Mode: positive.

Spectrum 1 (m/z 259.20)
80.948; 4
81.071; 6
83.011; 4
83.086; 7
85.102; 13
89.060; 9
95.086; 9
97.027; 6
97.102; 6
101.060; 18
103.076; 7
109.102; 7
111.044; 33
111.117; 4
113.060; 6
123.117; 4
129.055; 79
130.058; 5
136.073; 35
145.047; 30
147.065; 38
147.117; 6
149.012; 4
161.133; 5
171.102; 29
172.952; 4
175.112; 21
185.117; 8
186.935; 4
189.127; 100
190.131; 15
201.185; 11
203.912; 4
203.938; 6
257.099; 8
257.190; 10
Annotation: By mass alone: 129.055 C6H9O3+, 113.060 C6H9O2+. Elutes at 2.0 min.

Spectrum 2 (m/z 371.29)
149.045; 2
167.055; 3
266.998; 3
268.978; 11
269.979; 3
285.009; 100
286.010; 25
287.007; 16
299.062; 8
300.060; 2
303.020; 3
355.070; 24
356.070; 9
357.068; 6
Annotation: Reads as siloxane background ion. Confidence 0.95. Elutes at 2.0 min.

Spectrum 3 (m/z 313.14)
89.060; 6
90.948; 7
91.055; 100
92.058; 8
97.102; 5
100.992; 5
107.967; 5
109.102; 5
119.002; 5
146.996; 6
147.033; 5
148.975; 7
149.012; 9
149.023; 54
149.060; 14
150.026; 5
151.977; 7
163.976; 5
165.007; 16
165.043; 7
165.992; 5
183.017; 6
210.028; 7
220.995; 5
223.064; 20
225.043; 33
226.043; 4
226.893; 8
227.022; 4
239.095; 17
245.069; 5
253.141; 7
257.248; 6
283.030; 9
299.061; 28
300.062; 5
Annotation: By mass alone: 91.055 C7H7+, 89.060 C4H9O2+. Elutes at 2.0 min.

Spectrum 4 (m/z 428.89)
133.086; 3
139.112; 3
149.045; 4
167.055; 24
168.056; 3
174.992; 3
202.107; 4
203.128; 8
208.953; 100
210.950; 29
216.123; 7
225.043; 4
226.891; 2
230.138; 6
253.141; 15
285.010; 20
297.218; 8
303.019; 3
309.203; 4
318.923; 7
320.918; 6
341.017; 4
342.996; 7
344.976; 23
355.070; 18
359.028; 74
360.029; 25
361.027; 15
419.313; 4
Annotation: Reads as metal adduct ion. Confidence 0.80. Elutes at 2.1 min.

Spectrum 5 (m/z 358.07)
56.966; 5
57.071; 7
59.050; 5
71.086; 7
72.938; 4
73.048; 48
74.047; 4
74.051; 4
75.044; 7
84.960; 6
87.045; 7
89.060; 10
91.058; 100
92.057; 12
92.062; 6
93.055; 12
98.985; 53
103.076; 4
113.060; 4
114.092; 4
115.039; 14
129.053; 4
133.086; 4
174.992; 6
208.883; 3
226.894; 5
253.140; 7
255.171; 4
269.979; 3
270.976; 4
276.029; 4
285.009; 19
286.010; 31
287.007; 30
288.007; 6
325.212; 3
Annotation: By mass alone: 115.039 C5H7O3+, 93.055 C3H9O3+, 89.060 C4H9O2+, 87.045 C4H7O2+, 75.044 C3H7O2+, 71.086 C5H11+, 59.050 C3H7O+. Elutes at 2.1 min.

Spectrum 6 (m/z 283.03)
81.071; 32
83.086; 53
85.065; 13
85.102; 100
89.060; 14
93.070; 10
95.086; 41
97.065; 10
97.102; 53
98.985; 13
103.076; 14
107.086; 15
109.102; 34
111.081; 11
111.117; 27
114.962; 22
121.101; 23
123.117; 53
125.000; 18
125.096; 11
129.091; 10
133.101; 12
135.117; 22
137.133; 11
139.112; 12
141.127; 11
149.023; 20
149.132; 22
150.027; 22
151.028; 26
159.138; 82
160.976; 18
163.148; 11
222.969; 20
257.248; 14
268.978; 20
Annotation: By mass alone: 81.071 C6H9+. Elutes at 2.1 min.

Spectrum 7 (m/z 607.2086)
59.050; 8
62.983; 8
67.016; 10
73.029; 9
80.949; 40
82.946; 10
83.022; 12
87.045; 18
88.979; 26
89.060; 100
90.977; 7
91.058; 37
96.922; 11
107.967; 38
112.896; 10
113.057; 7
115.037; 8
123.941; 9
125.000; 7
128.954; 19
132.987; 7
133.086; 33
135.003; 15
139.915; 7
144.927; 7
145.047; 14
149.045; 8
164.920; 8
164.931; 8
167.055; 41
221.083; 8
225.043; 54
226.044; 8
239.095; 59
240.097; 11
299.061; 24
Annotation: By mass alone: 133.086 C6H13O3+, 89.060 C4H9O2+, 87.045 C4H7O2+, 73.029 C3H5O2+, 59.050 C3H7O+. Elutes at 2.1 min.

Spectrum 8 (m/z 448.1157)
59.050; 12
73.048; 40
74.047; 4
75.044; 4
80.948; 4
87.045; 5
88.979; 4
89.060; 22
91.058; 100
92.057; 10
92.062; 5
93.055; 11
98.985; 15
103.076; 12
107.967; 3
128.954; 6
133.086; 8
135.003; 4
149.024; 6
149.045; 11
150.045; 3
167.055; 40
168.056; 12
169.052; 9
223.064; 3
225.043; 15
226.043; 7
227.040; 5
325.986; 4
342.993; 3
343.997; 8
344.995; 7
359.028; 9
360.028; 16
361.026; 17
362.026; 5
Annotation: By mass alone: 169.052 C9H5N4+, 103.076 C5H11O2+, 93.055 C3H9O3+, 89.060 C4H9O2+, 59.050 C3H7O+. Elutes at 2.1 min.

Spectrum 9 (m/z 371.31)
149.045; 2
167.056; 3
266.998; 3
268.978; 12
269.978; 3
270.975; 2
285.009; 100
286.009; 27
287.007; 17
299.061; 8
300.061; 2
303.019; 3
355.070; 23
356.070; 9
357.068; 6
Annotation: Reads as siloxane background ion. Confidence 0.95. Elutes at 2.1 min.

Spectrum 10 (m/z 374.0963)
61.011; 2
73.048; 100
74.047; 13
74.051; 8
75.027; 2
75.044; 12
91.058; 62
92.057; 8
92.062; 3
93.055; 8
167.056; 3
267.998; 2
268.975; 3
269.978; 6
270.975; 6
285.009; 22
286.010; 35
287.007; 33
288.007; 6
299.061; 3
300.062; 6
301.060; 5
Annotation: Reads as metal adduct ion. Confidence 0.53. Elutes at 2.7 min.

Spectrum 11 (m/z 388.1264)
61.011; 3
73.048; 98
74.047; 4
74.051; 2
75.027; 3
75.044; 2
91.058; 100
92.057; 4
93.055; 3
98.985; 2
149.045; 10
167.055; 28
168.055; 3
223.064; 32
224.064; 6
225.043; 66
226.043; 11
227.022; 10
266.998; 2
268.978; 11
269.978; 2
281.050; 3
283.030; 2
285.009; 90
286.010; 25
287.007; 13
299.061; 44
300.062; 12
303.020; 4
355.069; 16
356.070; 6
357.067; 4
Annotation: Reads as siloxane background ion. Confidence 0.95. Elutes at 2.7 min.

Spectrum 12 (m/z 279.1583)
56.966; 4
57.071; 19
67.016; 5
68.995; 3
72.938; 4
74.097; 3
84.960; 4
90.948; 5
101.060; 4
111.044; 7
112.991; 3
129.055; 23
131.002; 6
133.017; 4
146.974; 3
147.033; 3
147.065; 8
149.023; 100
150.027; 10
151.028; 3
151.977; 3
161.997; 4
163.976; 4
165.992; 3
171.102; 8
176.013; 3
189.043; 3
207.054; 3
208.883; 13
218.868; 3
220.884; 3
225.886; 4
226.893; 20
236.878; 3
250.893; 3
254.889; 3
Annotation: By mass alone: 129.055 C6H9O3+, 111.044 C6H7O2+. Elutes at 2.8 min.

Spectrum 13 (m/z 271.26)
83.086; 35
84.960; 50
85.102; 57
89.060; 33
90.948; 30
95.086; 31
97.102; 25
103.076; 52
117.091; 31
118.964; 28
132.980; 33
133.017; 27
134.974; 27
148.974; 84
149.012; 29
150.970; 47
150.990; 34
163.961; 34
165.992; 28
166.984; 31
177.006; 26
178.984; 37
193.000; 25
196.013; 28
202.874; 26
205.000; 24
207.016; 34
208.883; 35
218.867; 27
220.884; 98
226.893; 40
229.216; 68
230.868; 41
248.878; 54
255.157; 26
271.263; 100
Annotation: Not annotated. Elutes at 2.8 min.

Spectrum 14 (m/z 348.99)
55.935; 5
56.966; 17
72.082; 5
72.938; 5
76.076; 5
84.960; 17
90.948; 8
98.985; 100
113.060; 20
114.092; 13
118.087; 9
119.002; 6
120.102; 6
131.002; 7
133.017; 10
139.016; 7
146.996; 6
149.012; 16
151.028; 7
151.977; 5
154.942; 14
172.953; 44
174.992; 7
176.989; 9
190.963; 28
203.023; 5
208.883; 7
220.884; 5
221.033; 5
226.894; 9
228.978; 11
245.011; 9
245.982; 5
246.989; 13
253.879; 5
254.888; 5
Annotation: By mass alone: 120.102 C5H14NO2+, 118.087 C5H12NO2+, 114.092 C6H12NO+, 113.060 C6H9O2+, 76.076 C3H10NO+, 72.082 C4H10N+. Elutes at 2.9 min.

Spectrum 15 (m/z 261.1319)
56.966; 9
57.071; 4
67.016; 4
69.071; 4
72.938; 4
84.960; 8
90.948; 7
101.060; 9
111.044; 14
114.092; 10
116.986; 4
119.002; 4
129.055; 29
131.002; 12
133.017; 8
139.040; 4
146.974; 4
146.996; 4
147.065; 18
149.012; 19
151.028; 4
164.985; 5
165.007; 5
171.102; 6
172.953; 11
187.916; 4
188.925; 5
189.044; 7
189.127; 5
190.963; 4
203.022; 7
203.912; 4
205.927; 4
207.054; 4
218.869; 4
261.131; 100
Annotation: By mass alone: 129.055 C6H9O3+, 114.092 C6H12NO+, 111.044 C6H7O2+, 101.060 C5H9O2+, 69.071 C5H9+. Elutes at 2.9 min.

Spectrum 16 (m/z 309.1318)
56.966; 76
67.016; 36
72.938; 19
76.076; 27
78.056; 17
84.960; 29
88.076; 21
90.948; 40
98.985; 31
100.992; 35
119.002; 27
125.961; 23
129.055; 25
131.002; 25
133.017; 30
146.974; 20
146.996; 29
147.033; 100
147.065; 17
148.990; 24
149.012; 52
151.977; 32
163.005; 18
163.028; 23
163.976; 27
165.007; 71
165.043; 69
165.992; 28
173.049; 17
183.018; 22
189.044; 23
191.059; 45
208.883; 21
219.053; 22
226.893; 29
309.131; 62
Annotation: By mass alone: 129.055 C6H9O3+, 88.076 C4H10NO+, 78.056 C2H8NO2+, 76.076 C3H10NO+. Elutes at 2.9 min.

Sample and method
Sample origin: Theonella swinhoei
Instrument: Q Exactive
Study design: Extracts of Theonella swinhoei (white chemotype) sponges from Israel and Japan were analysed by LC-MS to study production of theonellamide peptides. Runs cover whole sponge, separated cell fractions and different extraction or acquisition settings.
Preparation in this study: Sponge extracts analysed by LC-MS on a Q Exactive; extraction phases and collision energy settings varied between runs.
Data set: Theonella swinhoei (white chemotype)
